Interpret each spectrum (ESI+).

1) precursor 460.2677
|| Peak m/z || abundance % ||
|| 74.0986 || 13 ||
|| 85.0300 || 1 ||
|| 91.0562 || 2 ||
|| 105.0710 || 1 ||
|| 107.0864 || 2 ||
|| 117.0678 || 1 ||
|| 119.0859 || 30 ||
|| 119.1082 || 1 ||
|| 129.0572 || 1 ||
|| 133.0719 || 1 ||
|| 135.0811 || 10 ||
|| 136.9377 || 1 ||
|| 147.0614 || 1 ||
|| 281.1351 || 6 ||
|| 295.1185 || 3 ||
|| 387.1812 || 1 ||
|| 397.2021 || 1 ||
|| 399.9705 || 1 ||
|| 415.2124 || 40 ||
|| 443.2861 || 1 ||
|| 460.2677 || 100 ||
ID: Best ion formula, uncertain: C26H38NO6+. RT 0.5 min.
Assigned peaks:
107.0864 = C8H11+
119.0859 = C9H11+
135.0811 = C9H11O+
295.1185 = C15H19O6+
415.2124 = C24H31O6+ loss of C2H7N
460.2677 = C26H38NO6+ precursor

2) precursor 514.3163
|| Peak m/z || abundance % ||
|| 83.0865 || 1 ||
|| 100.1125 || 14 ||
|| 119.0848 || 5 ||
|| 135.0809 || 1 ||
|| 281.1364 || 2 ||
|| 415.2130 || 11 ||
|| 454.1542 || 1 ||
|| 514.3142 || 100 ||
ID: Small ions: 100.1125 C6H14N+, 83.0865 C6H11+. Formula candidates: C27H48NO6S+ (score 0.28, explains 93%). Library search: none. RT 0.6 min.

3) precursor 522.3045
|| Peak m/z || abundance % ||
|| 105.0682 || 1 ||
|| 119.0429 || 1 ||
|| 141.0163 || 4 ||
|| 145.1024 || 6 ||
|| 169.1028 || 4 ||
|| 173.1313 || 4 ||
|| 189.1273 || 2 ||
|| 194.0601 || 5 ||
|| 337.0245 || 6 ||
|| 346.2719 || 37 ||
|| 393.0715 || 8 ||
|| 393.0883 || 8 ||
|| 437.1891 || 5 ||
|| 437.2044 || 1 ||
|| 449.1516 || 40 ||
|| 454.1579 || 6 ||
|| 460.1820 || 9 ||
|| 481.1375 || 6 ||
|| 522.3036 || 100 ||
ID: Losses from the precursor: C6H8O6 to 346.2719. Small ions: 145.1024 C11H13+. No formula scored well. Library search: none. RT 0.7 min.

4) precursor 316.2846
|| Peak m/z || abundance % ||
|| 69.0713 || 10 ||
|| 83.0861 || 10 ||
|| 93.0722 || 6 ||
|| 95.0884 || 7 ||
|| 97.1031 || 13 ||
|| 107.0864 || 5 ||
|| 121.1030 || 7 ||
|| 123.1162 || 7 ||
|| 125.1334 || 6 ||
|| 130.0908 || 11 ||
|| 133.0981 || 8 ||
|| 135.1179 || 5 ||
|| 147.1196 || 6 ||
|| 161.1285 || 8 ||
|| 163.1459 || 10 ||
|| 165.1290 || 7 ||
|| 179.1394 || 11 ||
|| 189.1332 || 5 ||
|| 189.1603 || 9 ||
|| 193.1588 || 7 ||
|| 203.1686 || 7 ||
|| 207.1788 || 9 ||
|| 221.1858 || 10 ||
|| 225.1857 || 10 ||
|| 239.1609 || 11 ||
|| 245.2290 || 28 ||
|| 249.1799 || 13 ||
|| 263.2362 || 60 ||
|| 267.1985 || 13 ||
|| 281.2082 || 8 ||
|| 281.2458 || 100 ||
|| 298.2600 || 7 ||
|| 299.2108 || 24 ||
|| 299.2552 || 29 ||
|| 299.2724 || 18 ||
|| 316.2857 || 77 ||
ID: Best ion formula, uncertain: C18H38NO3+. A better scan would help confirm this. RT 0.8 min.

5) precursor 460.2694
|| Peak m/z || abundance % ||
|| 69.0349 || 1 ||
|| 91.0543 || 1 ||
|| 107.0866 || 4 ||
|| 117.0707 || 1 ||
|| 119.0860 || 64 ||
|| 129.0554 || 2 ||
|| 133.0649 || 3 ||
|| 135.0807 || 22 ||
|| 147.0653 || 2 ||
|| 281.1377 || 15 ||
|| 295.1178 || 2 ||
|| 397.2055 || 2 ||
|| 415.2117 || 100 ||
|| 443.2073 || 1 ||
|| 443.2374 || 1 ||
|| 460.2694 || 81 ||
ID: Best ion formula, uncertain: C26H38NO6+. RT 0.8 min.
Assigned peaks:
119.0860 = C9H11+
135.0807 = C9H11O+
281.1377 = C15H21O5+
415.2117 = C24H31O6+ loss of C2H7N
460.2694 = C26H38NO6+ precursor

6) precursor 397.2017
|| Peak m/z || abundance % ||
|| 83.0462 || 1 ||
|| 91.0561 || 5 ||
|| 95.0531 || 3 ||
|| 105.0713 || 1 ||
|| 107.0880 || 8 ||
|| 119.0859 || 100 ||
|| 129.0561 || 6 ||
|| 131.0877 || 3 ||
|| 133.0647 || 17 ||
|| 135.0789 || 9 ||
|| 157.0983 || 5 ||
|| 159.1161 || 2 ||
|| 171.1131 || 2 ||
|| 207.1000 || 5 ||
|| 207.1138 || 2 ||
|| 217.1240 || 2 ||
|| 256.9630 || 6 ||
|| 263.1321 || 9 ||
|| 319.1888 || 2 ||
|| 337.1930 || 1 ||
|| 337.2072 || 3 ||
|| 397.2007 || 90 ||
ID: Ion formula C24H29O5+; adduct and structure open. A better scan would help confirm this. RT 0.8 min.
Structure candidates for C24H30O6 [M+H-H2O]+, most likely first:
17% Dimethyldibenzylidene sorbitol, Cc1ccc(C2OC3COC(c4ccc(C)c(C)c4)OC3C(C(O)CO)O2)cc1C
6% Cc1ccc(C)c(C2OC3COC(c4cc(C)ccc4C)OC3C(C(O)CO)O2)c1
77% not listed
Assigned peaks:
119.0859 = C9H11+
133.0647 = C9H9O+
397.2007 = C24H29O5+ precursor

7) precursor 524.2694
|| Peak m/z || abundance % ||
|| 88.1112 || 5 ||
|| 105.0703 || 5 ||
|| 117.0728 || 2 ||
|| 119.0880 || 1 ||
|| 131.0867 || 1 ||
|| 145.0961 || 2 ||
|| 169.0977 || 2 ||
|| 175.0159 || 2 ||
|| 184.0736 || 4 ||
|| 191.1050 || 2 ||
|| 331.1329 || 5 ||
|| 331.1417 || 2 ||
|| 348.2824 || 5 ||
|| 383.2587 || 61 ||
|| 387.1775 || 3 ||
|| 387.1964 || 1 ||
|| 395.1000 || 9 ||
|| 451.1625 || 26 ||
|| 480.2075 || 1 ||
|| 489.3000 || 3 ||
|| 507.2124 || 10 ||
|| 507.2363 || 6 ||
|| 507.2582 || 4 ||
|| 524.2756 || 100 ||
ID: Small ions: 105.0703 C8H9+, 88.1112 C5H14N+. No formula scored well. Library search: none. RT 1.0 min.

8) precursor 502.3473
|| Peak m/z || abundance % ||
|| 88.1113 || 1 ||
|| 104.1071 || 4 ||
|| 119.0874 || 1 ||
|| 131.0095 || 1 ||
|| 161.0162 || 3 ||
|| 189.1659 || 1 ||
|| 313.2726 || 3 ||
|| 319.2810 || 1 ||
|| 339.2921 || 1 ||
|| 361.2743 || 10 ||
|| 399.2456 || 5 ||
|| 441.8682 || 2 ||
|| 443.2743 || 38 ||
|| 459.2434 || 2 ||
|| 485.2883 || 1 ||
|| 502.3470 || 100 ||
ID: Losses from the precursor: C3H9N to 443.2743. Small ions: 104.1071 C5H14NO+. No formula scored well. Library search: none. RT 1.6 min.

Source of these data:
Method: positive mode
Run type: pooled QC
Title: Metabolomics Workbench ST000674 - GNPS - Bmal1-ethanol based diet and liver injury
